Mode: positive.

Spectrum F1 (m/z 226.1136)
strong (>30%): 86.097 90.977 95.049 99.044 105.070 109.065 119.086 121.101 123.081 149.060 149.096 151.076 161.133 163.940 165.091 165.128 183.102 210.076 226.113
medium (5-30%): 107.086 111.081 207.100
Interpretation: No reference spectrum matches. Formula: undetermined. Small ions: 165.128 C11H17O+, 161.133 C12H17+, 149.096 C10H13O+. Elutes at 1.6 min.

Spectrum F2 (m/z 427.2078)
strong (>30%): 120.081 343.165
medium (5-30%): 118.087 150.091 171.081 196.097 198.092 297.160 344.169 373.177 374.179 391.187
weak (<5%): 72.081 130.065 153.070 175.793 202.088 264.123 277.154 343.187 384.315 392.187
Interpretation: Likely formula C20H30N2O8 ([M+H]+, ion C20H31N2O8+). Class: Carboxylic acids and derivatives. Elutes at 1.7 min.
Candidates for C20H30N2O8 [M+H]+, with the chance of each: 19% CC(C)C(NC(=O)C(Cc1ccccc1)NCC(=O)C(O)C(O)C(O)CO)C(=O)O (in silico); 81% not listed

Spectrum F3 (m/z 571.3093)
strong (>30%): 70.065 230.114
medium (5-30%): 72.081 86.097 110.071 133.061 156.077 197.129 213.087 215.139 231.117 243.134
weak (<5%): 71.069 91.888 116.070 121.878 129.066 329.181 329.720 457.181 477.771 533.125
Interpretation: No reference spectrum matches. Formula candidates: C25H43N6O9+, score 0.25. Small ions: 156.077 C6H10N3O2+, 110.071 C5H8N3+, 86.097 C5H12N+, 72.081 C4H10N+, 70.065 C4H8N+. Elutes at 2.2 min.

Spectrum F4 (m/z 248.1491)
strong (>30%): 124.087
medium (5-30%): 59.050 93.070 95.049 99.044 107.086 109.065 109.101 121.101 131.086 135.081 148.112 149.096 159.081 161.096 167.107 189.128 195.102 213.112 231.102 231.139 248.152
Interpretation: Likely formula C11H18O5 ([M+NH4]+, ion C11H22NO5+). This scan alone may not settle the call. Elutes at 2.9 min.

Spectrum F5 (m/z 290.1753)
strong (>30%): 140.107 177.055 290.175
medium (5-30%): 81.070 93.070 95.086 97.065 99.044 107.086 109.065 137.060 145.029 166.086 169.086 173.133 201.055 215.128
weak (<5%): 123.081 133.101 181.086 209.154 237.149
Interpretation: Ion formula probably C17H24NO3+. Elutes at 3.6 min.

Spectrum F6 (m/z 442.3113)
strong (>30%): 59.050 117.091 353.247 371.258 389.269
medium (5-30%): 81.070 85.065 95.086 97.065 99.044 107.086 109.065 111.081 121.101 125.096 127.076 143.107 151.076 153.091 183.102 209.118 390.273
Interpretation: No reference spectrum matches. Formula: undetermined. Small ions: 125.096 C8H13O+, 121.101 C9H13+, 117.091 C6H13O2+, 109.065 C7H9O+, 107.086 C8H11+, 99.044 C5H7O2+, 95.086 C7H11+, 59.050 C3H7O+. Elutes at 3.8 min.

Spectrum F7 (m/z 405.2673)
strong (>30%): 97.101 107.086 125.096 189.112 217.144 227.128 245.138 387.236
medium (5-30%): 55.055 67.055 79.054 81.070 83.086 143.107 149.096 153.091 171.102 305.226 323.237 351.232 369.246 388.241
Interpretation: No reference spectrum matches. Formula candidates: C21H41O5S+, score 0.36. Mass differences fit 2 H2O to 369.246. Small ions: 171.102 C9H15O3+, 125.096 C8H13O+, 107.086 C8H11+, 97.101 C7H13+, 83.086 C6H11+, 81.070 C6H9+, 67.055 C5H7+, 55.055 C4H7+. Elutes at 3.9 min.

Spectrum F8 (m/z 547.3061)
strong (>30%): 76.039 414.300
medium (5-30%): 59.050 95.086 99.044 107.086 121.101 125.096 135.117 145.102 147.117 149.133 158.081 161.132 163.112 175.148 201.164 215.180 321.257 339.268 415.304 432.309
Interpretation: Ion formula probably C26H47N2O8S+. Elutes at 3.9 min.

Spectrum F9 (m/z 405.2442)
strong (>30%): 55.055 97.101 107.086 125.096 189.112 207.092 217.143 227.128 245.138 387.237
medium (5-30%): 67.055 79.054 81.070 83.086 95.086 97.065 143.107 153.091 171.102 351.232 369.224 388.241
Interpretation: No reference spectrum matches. Formula: undetermined. Mass differences fit 2 H2O to 369.224. Small ions: 171.102 C9H15O3+, 125.096 C8H13O+, 107.086 C8H11+, 97.101 C7H13+, 83.086 C6H11+, 81.070 C6H9+, 79.054 C6H7+, 55.055 C4H7+. Elutes at 3.9 min.

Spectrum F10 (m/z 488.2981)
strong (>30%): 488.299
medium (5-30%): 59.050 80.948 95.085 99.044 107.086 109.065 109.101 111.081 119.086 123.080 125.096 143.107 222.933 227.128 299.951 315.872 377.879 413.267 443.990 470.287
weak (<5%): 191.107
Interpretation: Ion formula probably C26H43NNaO6+. Elutes at 3.9 min.

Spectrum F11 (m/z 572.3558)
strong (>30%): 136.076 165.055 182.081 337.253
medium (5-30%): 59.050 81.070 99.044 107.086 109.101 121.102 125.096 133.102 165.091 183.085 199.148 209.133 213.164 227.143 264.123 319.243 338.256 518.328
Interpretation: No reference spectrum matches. Formula: undetermined. Small ions: 136.076 C8H10NO+, 125.096 C8H13O+, 121.102 C9H13+, 109.101 C8H13+, 107.086 C8H11+, 99.044 C5H7O2+, 81.070 C6H9+, 59.050 C3H7O+. Elutes at 4.1 min.

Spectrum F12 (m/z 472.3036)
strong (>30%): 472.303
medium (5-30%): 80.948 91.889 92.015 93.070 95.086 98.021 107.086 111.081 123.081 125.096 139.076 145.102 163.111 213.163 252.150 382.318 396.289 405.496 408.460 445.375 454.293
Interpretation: Ion formula C26H43NNaO5+; adduct and structure open. Class: Steroids and steroid derivatives. Another ion of the same compound would help confirm this. Elutes at 4.4 min.

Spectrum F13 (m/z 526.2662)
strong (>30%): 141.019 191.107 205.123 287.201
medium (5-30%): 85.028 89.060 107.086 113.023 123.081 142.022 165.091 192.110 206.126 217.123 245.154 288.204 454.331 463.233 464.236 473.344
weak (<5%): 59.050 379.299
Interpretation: Likely formula C26H36O10 ([M+NH4]+, ion C26H40NO10+). Elutes at 4.5 min.

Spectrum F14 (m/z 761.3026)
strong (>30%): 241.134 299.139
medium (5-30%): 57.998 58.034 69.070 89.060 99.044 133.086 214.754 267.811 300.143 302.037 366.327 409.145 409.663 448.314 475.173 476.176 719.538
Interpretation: Likely formula C39H44N4O12 ([M+H]+, ion C39H45N4O12+). Class: Tetrapyrroles and derivatives. Elutes at 4.6 min.
Candidates for C39H44N4O12 [M+H]+, with the chance of each: 25% Bilirubin glucuronide, C=CC1=C(C)C(=Cc2[nH]c(Cc3[nH]c(C=C4NC(=O)C(C)=C4C=C)c(C)c3CCC(=O)O)c(CCC(=O)OC3OC(C(=O)O)C(O)C(O)C3O)c2C)NC1=O; 21% mono(glucosyluronic acid)bilirubin, C=CC1=C(C)C(=Cc2[nH]c(Cc3[nH]c(C=C4NC(=O)C(C)=C4C=C)c(C)c3CCC(=O)OC3OC(C(=O)O)C(O)C(O)C3O)c(CCC(=O)O)c2C)NC1=O; 6% C=CC1=C(C)C(=Cc2[nH]c(Cc3[nH]c(C=C4NC(=O)C(C)=C4C=C)c(C)c3CCC(=O)O)c(CCC(=O)OC3C(O)OC(C(=O)O)C(O)C3O)c2C)NC1=O; 48% not listed
